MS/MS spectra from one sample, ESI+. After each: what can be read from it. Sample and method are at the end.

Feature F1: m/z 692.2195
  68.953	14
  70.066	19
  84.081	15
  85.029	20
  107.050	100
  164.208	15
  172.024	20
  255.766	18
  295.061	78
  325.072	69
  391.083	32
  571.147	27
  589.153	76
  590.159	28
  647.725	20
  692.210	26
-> Small ions: 107.050 C7H7O+, 85.029 C4H5O2+, 84.081 C5H10N+, 70.066 C4H8N+. Elutes at 10.4 min.

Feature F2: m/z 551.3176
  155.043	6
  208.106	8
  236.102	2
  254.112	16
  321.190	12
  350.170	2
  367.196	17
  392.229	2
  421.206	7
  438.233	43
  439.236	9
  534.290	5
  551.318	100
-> Ion formula C24H44N6NaO7+; adduct and structure open. Another ion of the same compound would help confirm this. Elutes at 10.4 min.

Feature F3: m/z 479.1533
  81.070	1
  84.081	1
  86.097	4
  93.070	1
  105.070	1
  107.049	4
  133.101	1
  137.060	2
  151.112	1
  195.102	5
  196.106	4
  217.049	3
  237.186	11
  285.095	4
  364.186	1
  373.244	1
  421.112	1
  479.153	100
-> Small ions: 107.049 C7H7O+, 105.070 C8H9+, 93.070 C7H9+, 86.097 C5H12N+, 84.081 C5H10N+, 81.070 C6H9+. Elutes at 10.2 min.

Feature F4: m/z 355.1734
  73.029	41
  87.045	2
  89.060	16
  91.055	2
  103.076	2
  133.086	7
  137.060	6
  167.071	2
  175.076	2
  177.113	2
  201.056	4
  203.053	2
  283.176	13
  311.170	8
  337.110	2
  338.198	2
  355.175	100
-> Likely formula C16H28O7 ([M+Na]+, ion C16H28NaO7+). Elutes at 10.2 min.
Peaks:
  m/z 73.029 C3H5O2+
  m/z 87.045 C4H7O2+
  m/z 89.060 C4H9O2+
  m/z 91.055 C7H7+
  m/z 103.076 C5H11O2+
  m/z 133.086 C6H13O3+
  m/z 137.060 C8H9O2+
  m/z 167.071 C9H11O3+ loss of C7H17NaO4
  m/z 175.076 C11H11O2+ loss of C5H17NaO5
  m/z 177.113 C8H17O4+ loss of C8H11NaO3
  m/z 203.053 C6H12NaO6+ loss of C10H16O
  m/z 355.175 precursor

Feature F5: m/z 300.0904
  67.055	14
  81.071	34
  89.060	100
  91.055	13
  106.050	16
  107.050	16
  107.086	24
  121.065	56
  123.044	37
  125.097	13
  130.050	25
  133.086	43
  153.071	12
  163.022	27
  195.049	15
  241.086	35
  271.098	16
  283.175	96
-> Small ions: 125.097 C8H13O+, 123.044 C7H7O2+, 121.065 C8H9O+, 107.086 C8H11+, 107.050 C7H7O+, 106.050 C3H8NO3+, 91.055 C7H7+, 89.060 C4H9O2+, 81.071 C6H9+, 67.055 C5H7+. Elutes at 10.4 min.

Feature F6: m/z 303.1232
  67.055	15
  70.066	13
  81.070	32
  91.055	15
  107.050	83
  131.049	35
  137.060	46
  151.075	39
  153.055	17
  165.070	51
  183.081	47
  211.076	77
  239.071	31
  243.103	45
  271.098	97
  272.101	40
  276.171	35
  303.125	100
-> Neutral losses: CH4O to 271.098, C2H4O2 to 243.103. Small ions: 131.049 C9H7O+, 107.050 C7H7O+, 91.055 C7H7+, 81.070 C6H9+, 70.066 C4H8N+, 67.055 C5H7+. Elutes at 10.4 min.

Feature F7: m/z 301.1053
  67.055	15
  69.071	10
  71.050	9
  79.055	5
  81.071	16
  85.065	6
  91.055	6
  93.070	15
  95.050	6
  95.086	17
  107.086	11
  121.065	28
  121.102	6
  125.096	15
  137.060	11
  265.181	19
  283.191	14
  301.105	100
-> Probably MG 9:1;O2, C12H22O6, as [M+K]+. Another ion of the same compound would help confirm this. Elutes at 10.2 min.
Peaks:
  m/z 67.055 C5H7+
  m/z 69.071 C5H9+
  m/z 71.050 C4H7O+
  m/z 79.055 C6H7+
  m/z 81.071 C6H9+
  m/z 85.065 C5H9O+
  m/z 91.055 C7H7+
  m/z 93.070 C7H9+
  m/z 95.050 C6H7O+
  m/z 95.086 C7H11+
  m/z 107.086 C8H11+ loss of C4H11KO6
  m/z 121.065 C8H9O+ loss of C4H13KO5
  m/z 121.102 C9H13+ loss of C3H9KO6
  m/z 125.096 C8H13O+ loss of C4H9KO5
  m/z 137.060 C8H9O2+ loss of C4H13KO4
  m/z 301.105 precursor

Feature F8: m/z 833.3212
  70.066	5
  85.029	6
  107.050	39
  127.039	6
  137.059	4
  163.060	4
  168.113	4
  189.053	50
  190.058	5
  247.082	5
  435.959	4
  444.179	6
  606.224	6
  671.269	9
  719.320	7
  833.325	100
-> Neutral losses: C6H10O5 to 671.269. Small ions: 107.050 C7H7O+, 85.029 C4H5O2+, 70.066 C4H8N+. Elutes at 10.3 min.

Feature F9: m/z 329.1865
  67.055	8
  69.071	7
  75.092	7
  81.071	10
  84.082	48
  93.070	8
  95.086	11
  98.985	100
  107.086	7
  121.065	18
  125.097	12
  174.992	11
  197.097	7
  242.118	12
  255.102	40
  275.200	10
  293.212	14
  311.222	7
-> Likely formula C19H24N2O3 ([M+H]+, ion C19H25N2O3+). Elutes at 10.2 min.
Peaks:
  m/z 67.055 C5H7+
  m/z 69.071 C5H9+
  m/z 75.092 C3H11N2+
  m/z 81.071 C6H9+
  m/z 84.082 C5H10N+
  m/z 93.070 C7H9+
  m/z 95.086 C7H11+
  m/z 107.086 C8H11+
  m/z 121.065 C8H9O+
  m/z 125.097 C8H13O+
  m/z 197.097 C14H13O+ loss of C5H12N2O2
  m/z 242.118 C15H16NO2+ loss of C4H9NO
  m/z 255.102 C16H15O3+ loss of C3H10N2

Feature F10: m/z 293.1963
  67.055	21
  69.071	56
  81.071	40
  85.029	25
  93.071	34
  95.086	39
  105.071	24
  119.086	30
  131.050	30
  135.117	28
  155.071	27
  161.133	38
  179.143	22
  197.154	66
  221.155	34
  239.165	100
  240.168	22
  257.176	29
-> Likely formula C14H28O6 ([M+H]+, ion C14H29O6+). Elutes at 10.4 min.
Peaks:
  m/z 67.055 C5H7+
  m/z 69.071 C5H9+
  m/z 81.071 C6H9+
  m/z 85.029 C4H5O2+
  m/z 93.071 C7H9+
  m/z 95.086 C7H11+ loss of C7H18O6
  m/z 105.071 C8H9+ loss of C6H20O6
  m/z 119.086 C9H11+ loss of C5H18O6
  m/z 131.050 C9H7O+ loss of C5H22O5
  m/z 135.117 C10H15+ loss of C4H14O6
  m/z 155.071 C8H11O3+ loss of C6H18O3
  m/z 161.133 C12H17+ loss of C2H12O6
  m/z 179.143 C12H19O+ loss of C2H10O5
  m/z 197.154 C12H21O2+ loss of C2H8O4
  m/z 221.155 C14H21O2+ loss of H8O4
  m/z 239.165 C14H23O3+ loss of 3 H2O
  m/z 257.176 C14H25O4+ loss of 2 H2O

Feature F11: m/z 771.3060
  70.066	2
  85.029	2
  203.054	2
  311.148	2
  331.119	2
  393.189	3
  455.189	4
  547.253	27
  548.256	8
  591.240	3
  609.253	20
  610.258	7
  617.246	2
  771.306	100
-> Neutral losses: C6H10O5 to 609.253. Small ions: 85.029 C4H5O2+. Elutes at 10.4 min.

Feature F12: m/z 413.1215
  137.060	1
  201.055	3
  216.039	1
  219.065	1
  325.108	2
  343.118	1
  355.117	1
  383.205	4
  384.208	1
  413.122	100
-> Likely formula C20H22O8 ([M+Na]+, ion C20H22NaO8+). Elutes at 10.3 min.

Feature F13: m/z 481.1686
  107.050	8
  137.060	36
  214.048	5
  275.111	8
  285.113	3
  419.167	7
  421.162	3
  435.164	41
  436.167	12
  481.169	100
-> Neutral losses: CH2O2 to 435.164. Small ions: 107.050 C7H7O+. Elutes at 10.4 min.

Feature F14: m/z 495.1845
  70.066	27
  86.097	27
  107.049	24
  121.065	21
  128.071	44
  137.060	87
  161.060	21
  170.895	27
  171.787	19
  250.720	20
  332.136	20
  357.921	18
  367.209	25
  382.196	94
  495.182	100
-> Small ions: 128.071 C6H10NO2+, 121.065 C8H9O+, 107.049 C7H7O+, 86.097 C5H12N+, 70.066 C4H8N+. Elutes at 10.4 min.

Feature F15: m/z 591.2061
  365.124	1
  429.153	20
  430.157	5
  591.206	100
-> Likely formula C27H36O13 ([M+Na]+, ion C27H36NaO13+). Elutes at 10.4 min.
Peaks:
  m/z 365.124 C16H22NaO8+
  m/z 429.153 C21H26NaO8+ loss of C6H10O5
  m/z 591.206 precursor
Structure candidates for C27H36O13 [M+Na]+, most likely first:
  COc1cc(C2c3c(cc(OC)c(OC4OC(CO)C(O)C(O)C4O)c3OC)CC(O)(CO)C2CO)ccc1O 0.19
  COC(=O)C1=C(O)CCC2C1(C)C(OC1OC(CO)C(O)C(O)C1O)CC1(O)C(=O)OC(c3ccoc3)CC21C 0.09
  other 0.72

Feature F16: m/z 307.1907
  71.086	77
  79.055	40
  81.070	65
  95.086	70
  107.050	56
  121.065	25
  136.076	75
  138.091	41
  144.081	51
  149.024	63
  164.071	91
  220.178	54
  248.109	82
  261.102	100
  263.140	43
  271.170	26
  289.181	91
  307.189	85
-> Neutral losses: H2O to 289.181, 2 H2O to 271.170. Small ions: 144.081 C10H10N+, 121.065 C8H9O+, 107.050 C7H7O+, 95.086 C7H11+, 81.070 C6H9+, 79.055 C6H7+. Elutes at 10.3 min.

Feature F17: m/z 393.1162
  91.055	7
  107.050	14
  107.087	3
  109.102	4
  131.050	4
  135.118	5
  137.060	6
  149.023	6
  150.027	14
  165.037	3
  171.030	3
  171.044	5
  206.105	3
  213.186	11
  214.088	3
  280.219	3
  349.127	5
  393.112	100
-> Neutral losses: CO2 to 349.127. Small ions: 171.030 C7H7O5+, 135.118 C10H15+, 109.102 C8H13+, 107.050 C7H7O+, 91.055 C7H7+. Elutes at 10.3 min.

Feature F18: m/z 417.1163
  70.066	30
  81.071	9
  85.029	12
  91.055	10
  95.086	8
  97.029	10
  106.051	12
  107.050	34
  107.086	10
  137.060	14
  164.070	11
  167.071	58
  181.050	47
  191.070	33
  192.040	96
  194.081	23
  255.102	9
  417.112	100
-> Small ions: 107.086 C8H11+, 107.050 C7H7O+, 106.051 C3H8NO3+, 97.029 C5H5O2+, 95.086 C7H11+, 91.055 C7H7+, 85.029 C4H5O2+, 81.071 C6H9+, 70.066 C4H8N+. Elutes at 10.3 min.

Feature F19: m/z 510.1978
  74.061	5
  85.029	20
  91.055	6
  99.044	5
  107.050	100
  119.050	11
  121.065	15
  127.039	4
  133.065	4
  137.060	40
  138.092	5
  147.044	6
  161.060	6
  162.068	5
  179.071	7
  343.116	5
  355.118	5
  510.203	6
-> Best ion formula, uncertain: C24H32NO11+. Elutes at 10.4 min.
Peaks:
  m/z 85.029 C4H5O2+
  m/z 91.055 C7H7+
  m/z 99.044 C5H7O2+
  m/z 107.050 C7H7O+
  m/z 119.050 C8H7O+
  m/z 121.065 C8H9O+
  m/z 127.039 C6H7O3+
  m/z 133.065 C9H9O+
  m/z 137.060 C8H9O2+
  m/z 147.044 C9H7O2+
  m/z 161.060 C10H9O2+
  m/z 179.071 C10H11O3+
  m/z 510.203 precursor

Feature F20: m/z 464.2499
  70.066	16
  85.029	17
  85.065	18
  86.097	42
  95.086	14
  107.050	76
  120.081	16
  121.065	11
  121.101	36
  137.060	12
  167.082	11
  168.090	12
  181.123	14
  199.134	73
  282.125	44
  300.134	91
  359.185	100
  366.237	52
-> Small ions: 167.082 C8H11N2O2+, 121.065 C8H9O+, 120.081 C8H10N+, 107.050 C7H7O+, 95.086 C7H11+, 86.097 C5H12N+, 85.065 C5H9O+, 85.029 C4H5O2+, 70.066 C4H8N+. Elutes at 10.4 min.

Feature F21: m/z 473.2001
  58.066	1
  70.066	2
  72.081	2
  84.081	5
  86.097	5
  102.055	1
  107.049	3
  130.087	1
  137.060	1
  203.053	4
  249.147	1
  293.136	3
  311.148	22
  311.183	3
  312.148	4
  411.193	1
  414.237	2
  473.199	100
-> Neutral losses: C6H10O5 to 311.148. Small ions: 107.049 C7H7O+, 102.055 C4H8NO2+, 86.097 C5H12N+, 84.081 C5H10N+, 72.081 C4H10N+, 70.066 C4H8N+, 58.066 C3H8N+. Elutes at 10.2 min.

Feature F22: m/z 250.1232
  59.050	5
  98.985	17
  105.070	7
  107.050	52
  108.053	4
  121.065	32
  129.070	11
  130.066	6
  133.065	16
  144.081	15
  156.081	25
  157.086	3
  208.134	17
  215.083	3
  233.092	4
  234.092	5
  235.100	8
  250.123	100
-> Likely formula C17H15NO ([M+H]+, ion C17H16NO+). Elutes at 10.2 min.
Peaks:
  m/z 59.050 C3H7O+ loss of C14H9N
  m/z 105.070 C8H9+ loss of C9H7NO
  m/z 107.050 C7H7O+ loss of C10H9N
  m/z 121.065 C8H9O+ loss of C9H7N
  m/z 129.070 C10H9+ loss of C7H7NO
  m/z 130.066 C9H8N+ loss of C8H8O
  m/z 133.065 C9H9O+ loss of C8H7N
  m/z 144.081 C10H10N+ loss of C7H6O
  m/z 156.081 C11H10N+ loss of C6H6O
  m/z 234.092 C16H12NO+ loss of CH4
  m/z 235.100 C16H13NO+•
  m/z 250.123 precursor

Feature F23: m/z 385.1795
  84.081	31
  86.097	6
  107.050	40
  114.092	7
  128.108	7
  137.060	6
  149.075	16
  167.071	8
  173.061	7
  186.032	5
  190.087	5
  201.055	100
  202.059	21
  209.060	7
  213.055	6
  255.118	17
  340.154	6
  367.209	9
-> Ranked ion formulas (unconfirmed): C18H29N2O5S+ (86% of fragment height). Small ions: 128.108 C7H14NO+, 114.092 C6H12NO+, 107.050 C7H7O+, 86.097 C5H12N+, 84.081 C5H10N+. Elutes at 10.2 min.

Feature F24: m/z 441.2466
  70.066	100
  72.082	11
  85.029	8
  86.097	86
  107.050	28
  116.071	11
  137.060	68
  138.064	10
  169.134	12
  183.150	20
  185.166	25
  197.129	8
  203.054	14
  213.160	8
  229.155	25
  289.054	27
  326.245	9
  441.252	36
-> Ranked ion formulas (unconfirmed): C19H33N6O6+ (90% of fragment height). Small ions: 169.134 C9H17N2O+, 116.071 C5H10NO2+, 107.050 C7H7O+, 86.097 C5H12N+, 85.029 C4H5O2+, 72.082 C4H10N+, 70.066 C4H8N+. Elutes at 10.3 min.

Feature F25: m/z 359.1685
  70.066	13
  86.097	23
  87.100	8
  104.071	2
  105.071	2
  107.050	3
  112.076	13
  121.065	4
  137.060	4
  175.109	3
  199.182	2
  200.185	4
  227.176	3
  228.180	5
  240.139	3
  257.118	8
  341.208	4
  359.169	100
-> Small ions: 121.065 C8H9O+, 112.076 C6H10NO+, 107.050 C7H7O+, 105.071 C8H9+, 104.071 C4H10NO2+, 86.097 C5H12N+, 70.066 C4H8N+. Elutes at 10.4 min.

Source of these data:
Source: Cyrtopodium glutiniferum
Instrument: Q Exactive Plus
Preparation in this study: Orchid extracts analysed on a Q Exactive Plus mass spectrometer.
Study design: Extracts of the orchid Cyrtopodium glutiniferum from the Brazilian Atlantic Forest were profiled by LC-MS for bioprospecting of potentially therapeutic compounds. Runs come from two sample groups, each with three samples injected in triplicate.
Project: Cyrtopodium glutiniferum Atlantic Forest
